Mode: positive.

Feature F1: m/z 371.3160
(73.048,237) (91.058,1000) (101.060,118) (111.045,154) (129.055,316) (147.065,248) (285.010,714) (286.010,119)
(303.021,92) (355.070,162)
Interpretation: Ion formula C22H43O4+; adduct and structure open. Some main peaks are unassigned, so the spectrum may be mixed. Elutes at 300 s.

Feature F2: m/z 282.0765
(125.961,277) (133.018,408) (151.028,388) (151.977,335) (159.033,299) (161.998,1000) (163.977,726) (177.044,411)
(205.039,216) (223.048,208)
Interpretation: Unknown. Elutes at 300 s.

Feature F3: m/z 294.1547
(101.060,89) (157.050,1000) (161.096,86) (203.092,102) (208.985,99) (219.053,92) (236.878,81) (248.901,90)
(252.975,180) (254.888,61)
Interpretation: Best ion formula, uncertain: C12H24NO7+. Likely class: Carboxylic acids and derivatives. Elutes at 301 s.
Assigned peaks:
- m/z 101.060 C5H9O2+
- m/z 157.050 C7H9O4+
- m/z 161.096 C11H13O+
- m/z 203.092 C9H15O5+ loss of C3H9NO2

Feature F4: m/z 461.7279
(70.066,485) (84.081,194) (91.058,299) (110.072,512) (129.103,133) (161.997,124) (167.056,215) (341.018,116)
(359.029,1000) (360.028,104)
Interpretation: By mass alone: 110.072 C5H8N3+, 84.081 C5H10N+, 70.066 C4H8N+. Commonly read as 110.072 (histidine immonium), 84.081 (lysine or pipecolate immonium), 70.066 (proline immonium), though other structures fit. Elutes at 302 s.

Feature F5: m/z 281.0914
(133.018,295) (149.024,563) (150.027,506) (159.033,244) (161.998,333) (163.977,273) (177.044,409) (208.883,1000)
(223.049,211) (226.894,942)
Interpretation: Unknown. Elutes at 303 s.

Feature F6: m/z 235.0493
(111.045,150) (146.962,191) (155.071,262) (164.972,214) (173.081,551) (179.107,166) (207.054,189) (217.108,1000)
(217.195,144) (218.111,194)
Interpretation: Losses from the precursor: CO to 207.054. By mass alone: 111.045 C6H7O2+. Elutes at 303 s.

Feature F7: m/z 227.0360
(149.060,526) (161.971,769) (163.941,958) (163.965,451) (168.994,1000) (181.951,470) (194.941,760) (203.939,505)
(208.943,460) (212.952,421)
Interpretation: Not annotated. Elutes at 304 s.

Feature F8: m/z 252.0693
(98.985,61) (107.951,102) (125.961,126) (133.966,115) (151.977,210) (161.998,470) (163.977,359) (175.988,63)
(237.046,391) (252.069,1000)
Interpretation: Likely formula C12H13NO3S ([M+H]+, ion C12H14NO3S+). Elutes at 306 s.

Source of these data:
Source given for the study: environmental samples
Study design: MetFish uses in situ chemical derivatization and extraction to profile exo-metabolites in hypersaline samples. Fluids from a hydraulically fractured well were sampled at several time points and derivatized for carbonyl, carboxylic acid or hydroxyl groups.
Material: fracking fluid
Method: amino acid targeted analysis
Study: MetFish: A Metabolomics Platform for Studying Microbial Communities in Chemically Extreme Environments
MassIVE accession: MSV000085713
